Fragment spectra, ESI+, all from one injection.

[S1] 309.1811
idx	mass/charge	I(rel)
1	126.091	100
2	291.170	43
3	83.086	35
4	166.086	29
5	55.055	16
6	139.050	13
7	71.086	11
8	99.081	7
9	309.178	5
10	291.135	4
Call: Ion formula probably C19H26NaO2+. Another ion of the same compound would help confirm this. Observed at 3.1 min.

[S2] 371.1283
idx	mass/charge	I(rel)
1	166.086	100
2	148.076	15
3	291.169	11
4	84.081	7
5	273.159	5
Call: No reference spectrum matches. Formula candidates: C18H25Cl2N2O2+ 0.13. Fragments with one fitting formula: 84.081 C5H10N+. Observed at 3.0 min.

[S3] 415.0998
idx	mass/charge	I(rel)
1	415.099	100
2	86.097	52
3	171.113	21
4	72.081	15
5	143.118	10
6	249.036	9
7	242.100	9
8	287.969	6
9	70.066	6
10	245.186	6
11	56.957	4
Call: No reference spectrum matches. Formula candidates: C17H23N2O6S2+ 0.16. Fragments with one fitting formula: 86.097 C5H12N+, 72.081 C4H10N+, 70.066 C4H8N+. Often a marker: 86.097 (leucine or isoleucine immonium); isomers are possible. Observed at 3.1 min.

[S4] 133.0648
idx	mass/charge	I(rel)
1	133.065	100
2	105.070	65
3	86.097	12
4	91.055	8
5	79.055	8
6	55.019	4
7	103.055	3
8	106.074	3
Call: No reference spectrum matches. No confident formula. Neutral losses: CO to 105.070, C2H2O to 91.055. Fragments with one fitting formula: 105.070 C8H9+, 91.055 C7H7+, 86.097 C5H12N+, 79.055 C6H7+. Often a marker: 86.097 (leucine or isoleucine immonium); isomers are possible. Observed at 3.1 min.

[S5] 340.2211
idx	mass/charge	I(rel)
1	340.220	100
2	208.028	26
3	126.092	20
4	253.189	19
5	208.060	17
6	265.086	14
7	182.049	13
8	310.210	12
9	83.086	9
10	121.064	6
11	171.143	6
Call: Ion formula probably C15H31N3NaO4+. Another ion of the same compound would help confirm this. Observed at 3.1 min.

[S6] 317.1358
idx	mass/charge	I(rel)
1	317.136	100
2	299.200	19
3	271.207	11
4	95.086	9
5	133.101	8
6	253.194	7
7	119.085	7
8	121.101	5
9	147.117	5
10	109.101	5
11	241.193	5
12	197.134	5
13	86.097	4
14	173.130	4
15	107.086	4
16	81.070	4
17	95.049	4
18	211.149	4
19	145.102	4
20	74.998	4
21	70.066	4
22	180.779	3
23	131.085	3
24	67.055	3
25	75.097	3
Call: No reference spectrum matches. No confident formula. Fragments with one fitting formula: 147.117 C11H15+, 133.101 C10H13+, 121.101 C9H13+, 119.085 C9H11+, 109.101 C8H13+, 107.086 C8H11+, 95.086 C7H11+, 95.049 C6H7O+, 86.097 C5H12N+, 81.070 C6H9+. Often a marker: 86.097 (leucine or isoleucine immonium); isomers are possible. Observed at 3.1 min.

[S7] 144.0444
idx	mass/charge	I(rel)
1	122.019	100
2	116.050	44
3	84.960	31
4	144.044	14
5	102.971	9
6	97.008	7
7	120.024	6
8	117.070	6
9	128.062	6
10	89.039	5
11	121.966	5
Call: Composition C9H6NO+; not identified further. Some main peaks are unassigned, so the spectrum may be mixed. Observed at 3.0 min.

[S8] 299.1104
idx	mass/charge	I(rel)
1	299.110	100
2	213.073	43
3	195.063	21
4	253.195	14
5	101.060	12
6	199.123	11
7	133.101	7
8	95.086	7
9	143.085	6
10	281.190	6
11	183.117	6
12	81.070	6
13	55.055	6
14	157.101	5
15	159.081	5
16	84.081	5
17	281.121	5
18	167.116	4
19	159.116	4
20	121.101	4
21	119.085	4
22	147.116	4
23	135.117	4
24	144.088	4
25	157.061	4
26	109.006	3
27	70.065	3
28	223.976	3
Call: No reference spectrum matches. No confident formula. Fragments with one fitting formula: 157.061 C6H9N2O3+, 143.085 C11H11+, 135.117 C10H15+, 121.101 C9H13+, 119.085 C9H11+, 101.060 C5H9O2+, 95.086 C7H11+, 84.081 C5H10N+, 81.070 C6H9+, 70.065 C4H8N+. Observed at 3.1 min.

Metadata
Sample origin: Rattus norvegicus
MS platform: Q Exactive
Sample: sleep: ad libitum; treatment: prebiotic diet (GOS and polydextrose); strain: Sprague Dawley; latitude and longitude as deposited: 42.06 N, 87.67 W; extract: methanol-water methanol-water (1:1); time: time point 3; method: C18 reverse phase, positive mode, Q Exactive; material: feces
Dataset: ONR Primary - Stool and Plasma
Accession: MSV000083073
